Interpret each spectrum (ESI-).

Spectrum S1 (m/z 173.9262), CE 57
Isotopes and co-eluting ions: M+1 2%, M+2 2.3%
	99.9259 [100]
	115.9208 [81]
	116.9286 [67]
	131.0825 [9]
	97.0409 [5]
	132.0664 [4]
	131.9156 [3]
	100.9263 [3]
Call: Likely metal adduct ion. RT = 8.6 min

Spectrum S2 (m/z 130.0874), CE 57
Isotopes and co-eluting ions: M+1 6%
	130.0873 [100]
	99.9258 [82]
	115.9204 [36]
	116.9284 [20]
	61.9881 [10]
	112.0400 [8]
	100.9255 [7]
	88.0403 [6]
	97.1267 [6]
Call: Tentative composition C6H12NO2-. Some main peaks are unassigned, so the spectrum may be mixed. RT = 8.6 min

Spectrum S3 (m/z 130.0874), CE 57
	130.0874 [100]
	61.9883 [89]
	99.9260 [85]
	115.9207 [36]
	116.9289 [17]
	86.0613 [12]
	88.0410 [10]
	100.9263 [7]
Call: Tentative composition C6H12NO2-. Some main peaks are unassigned, so the spectrum may be mixed. The spectrum may be mixed. RT = 8.5 min

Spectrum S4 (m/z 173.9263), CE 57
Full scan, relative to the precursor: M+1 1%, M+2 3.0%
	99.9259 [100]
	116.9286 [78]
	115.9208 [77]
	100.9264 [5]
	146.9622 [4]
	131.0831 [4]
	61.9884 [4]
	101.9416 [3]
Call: Likely metal adduct ion. RT = 8.5 min

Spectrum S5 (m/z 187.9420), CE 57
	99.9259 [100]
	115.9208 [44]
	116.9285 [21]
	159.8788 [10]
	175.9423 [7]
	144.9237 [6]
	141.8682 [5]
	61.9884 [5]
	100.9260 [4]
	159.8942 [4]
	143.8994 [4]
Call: Likely inorganic or metal-containing ion. RT = 8.5 min

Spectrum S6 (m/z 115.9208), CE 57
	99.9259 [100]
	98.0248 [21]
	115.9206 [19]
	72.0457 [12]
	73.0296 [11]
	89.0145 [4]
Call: No formula scored well. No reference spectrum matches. RT = 8.5 min

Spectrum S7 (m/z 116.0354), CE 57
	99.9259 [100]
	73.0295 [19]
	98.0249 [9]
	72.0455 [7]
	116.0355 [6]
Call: The ion is C4H6NO3-. Some main peaks are unassigned, so the spectrum may be mixed. The spectrum may be mixed. RT = 8.6 min

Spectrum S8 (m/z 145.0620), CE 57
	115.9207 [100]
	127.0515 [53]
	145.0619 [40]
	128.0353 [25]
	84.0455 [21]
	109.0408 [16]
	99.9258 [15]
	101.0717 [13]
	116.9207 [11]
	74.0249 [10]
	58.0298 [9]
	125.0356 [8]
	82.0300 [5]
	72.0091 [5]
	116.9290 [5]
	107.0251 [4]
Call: Precursor loses H2O to 127.0515. Main product ions: 128.0353 C5H6NO3-, 127.0515 C5H7N2O2-, 109.0408 C5H5N2O-, 101.0717 C4H9N2O-, 84.0455 C4H6NO-, 74.0249 C2H4NO2-. [M-H]- of C5H10N2O3, probably Glutamine, NC(=O)CCC(N)C(=O)O. Likely class: Carboxylic acids and derivatives. The spectrum may be mixed. RT = 8.5 min.
Possible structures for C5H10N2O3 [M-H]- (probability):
  Glutamine, NC(=O)CCC(N)C(=O)O 0.80
  4,4-diamino-5-oxopentanoic acid, NC(N)(C=O)CCC(=O)O 0.04
  2,4-diamino-5-oxopentanoic acid, NC(C=O)CC(N)C(=O)O 0.04
  other 0.12

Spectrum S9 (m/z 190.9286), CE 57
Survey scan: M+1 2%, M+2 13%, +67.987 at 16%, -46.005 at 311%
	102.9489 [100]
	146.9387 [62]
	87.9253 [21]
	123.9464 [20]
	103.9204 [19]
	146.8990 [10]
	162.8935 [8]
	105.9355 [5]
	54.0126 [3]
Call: Likely inorganic or metal-containing ion. RT = 8.5 min

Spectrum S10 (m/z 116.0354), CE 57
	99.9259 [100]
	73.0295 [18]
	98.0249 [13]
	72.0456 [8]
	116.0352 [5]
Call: Fragment formulas: 98.0249 C4H4NO2-, 73.0295 C3H5O2-, 72.0456 C3H6NO-. The ion is C4H6NO3-. Some main peaks are unassigned, so the spectrum may be mixed. The spectrum may be mixed. RT = 8.5 min

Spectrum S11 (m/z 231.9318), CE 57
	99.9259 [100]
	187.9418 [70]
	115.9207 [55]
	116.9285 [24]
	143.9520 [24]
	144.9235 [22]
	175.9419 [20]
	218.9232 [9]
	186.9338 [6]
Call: Likely inorganic or metal-containing ion. RT = 8.5 min

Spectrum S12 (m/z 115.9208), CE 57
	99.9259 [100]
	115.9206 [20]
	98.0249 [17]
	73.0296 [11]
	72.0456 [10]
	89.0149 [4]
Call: No formula scored well. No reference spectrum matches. RT = 8.5 min

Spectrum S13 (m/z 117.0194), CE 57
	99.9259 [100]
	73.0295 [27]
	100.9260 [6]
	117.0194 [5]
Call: [M-H]- of C4H6O4, probably Succinic acid, O=C(O)CCC(=O)O. The spectrum may be mixed. RT = 8.6 min

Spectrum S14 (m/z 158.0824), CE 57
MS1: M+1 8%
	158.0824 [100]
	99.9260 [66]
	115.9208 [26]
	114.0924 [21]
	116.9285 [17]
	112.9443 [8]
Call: Likely inorganic or metal-containing ion. RT = 8.5 min

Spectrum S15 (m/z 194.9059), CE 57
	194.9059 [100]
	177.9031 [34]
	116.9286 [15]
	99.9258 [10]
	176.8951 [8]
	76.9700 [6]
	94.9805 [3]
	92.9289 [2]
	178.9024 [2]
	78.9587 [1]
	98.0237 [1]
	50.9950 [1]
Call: Likely inorganic or metal-containing ion. RT = 8.5 min

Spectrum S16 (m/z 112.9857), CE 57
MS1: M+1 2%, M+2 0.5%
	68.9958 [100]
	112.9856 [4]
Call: Precursor loses CO2 to 68.9958. Tentatively Trifluoroacetic acid, O=C(O)C(F)(F)F (C2HF3O2, [M-H]-). Likely class: Carboxylic acids and derivatives. RT = 8.6 min.
Possible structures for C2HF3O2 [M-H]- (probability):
  Trifluoroacetic acid, O=C(O)C(F)(F)F 0.64
  2,2-difluoro-2-hydroxyacetyl fluoride, O=C(F)C(O)(F)F 0.06
  3,3,4-trifluorodioxetane, FC1OOC1(F)F 0.04
  other 0.26

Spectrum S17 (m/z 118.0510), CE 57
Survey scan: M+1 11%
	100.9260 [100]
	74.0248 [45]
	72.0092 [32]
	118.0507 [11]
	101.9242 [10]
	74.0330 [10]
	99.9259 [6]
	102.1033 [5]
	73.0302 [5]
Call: Precursor loses C2H6O to 72.0092. Peaks explained: 74.0248 C2H4NO2-, 73.0302 C3H5O2-, 72.0092 C2H2NO2-. The ion is C4H8NO3-. RT = 8.5 min

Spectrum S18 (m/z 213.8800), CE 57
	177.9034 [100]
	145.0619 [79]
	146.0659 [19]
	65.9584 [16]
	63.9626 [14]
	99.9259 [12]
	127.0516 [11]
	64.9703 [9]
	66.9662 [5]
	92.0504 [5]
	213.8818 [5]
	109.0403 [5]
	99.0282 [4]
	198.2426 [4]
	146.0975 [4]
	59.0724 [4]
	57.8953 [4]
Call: Likely inorganic or metal-containing ion. This scan alone may not settle the call. RT = 8.5 min

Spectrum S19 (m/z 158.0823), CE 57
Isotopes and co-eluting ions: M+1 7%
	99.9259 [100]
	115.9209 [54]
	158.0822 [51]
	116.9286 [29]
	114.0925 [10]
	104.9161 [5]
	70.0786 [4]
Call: Likely inorganic or metal-containing ion. RT = 8.6 min

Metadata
Species named by the depositors: Eggerthella lenta
Acquired on: Thermo Q Exactive HF hybrid Orbitrap
Sample metadata: time point: TP3; strain: 2243; chromatography: HILIC; ACQUITY UPLC BEH Amide (150 x 2.1mm,1.7um); arg group: R; time: 44; material: Bacterial culture supernatant
Data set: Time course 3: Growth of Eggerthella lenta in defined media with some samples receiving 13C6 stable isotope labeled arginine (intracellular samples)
